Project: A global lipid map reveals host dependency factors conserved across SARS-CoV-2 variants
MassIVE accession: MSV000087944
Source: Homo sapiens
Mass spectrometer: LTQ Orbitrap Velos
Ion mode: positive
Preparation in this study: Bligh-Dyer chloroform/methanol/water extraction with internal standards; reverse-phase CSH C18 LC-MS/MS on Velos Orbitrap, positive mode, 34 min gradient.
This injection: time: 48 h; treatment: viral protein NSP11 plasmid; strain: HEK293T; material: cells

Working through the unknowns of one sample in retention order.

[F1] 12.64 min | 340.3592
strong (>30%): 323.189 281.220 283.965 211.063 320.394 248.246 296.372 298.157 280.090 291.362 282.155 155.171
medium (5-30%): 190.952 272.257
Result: Tentative composition C22H46NO+. This scan alone may not settle the call. Much of the strong signal is not assigned to this ion.

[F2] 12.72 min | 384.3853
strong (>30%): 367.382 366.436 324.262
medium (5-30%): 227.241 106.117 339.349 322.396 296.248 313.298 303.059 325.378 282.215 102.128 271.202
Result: Composition C24H50NO2+; not identified further. Much of the strong signal is not assigned to this ion.

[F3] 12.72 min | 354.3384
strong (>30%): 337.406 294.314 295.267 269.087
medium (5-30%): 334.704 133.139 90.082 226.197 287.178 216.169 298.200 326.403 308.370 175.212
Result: Tentative composition C22H44NO2+. Much of the strong signal is not assigned to this ion.

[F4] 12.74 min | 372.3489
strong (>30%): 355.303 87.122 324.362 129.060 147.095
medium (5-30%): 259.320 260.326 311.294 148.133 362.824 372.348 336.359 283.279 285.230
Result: Tentative composition C22H46NO3+. Much of the strong signal is not assigned to this ion.

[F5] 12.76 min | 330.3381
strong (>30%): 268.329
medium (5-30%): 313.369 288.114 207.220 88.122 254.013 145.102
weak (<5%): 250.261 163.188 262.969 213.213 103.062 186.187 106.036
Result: Composition C20H44NO2+; not identified further. Much of the strong signal is not assigned to this ion.

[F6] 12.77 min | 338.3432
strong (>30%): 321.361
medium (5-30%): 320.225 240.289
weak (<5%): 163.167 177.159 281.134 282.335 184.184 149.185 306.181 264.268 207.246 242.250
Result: Tentative composition C22H44NO+. This scan alone may not settle the call. Much of the strong signal is not assigned to this ion.

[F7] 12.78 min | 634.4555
strong (>30%): 133.087 [C6H13O3+] 536.506 291.233 [C19H31O2+] 247.207 [C17H27O+]
medium (5-30%): 177.113 [C8H17O4+] 165.092 [C10H13O2+] 209.119 [C12H17O3+] 121.065 [C8H9O+] 147.081 [C10H11O+] 608.129 255.936 325.091 148.959 324.031
Result: Likely Nonoxynol-9, CCCCCCCCCc1ccc(OCCOCCOCCOCCOCCOCCOCCOCCOCCO)cc1 (C33H60O10, [M+NH4]+). (p = 0.71).
Candidates for C33H60O10 [M+NH4]+, with the chance of each: Nonoxynol-9, CCCCCCCCCc1ccc(OCCOCCOCCOCCOCCOCCOCCOCCOCCO)cc1 (0.71) | CCC(C)CCC(CC)c1ccc(OCCOCCOCCOCCOCCOCCOCCOCCOCCO)cc1 (0.08) | CCC(C)CC(C)(CC)c1ccc(OCCOCCOCCOCCOCCOCCOCCOCCOCCO)cc1 (0.05) | CCCCCCC(C)(C)c1ccc(OCCOCCOCCOCCOCCOCCOCCOCCOCCO)cc1 (0.04) | not listed (0.12)

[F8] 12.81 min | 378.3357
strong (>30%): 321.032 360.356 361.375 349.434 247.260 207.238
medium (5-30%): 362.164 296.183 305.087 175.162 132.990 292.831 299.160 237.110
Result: Composition C22H45NNaO2+; not identified further. Another ion of the same compound would help confirm this. Much of the strong signal is not assigned to this ion.
